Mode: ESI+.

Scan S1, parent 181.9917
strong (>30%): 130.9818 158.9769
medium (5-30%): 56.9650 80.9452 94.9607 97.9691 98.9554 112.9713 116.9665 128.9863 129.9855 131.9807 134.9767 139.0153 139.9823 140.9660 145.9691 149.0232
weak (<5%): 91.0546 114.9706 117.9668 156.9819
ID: Likely inorganic or metal-containing ion. Estimated probability 0.80. Retention 312 s.

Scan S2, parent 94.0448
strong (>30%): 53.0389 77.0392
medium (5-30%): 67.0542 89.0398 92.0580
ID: Unassigned. Retention 313 s.

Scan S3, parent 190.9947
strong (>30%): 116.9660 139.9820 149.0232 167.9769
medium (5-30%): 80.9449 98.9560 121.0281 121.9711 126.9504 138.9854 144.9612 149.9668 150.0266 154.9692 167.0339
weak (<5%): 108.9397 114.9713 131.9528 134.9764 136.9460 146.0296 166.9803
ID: Likely inorganic or metal-containing ion. Estimated probability 0.80. Retention 320 s.

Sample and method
Organism or sample type: Taonia atomaria
Mass spectrometer: LCMS-qTOF
Preparation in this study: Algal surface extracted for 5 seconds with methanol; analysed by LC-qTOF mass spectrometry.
Material: algal surface extract
Extract: methanol, 5 s surface rinse
Data set: Taonia atomaria COHESION project surface extract
Repository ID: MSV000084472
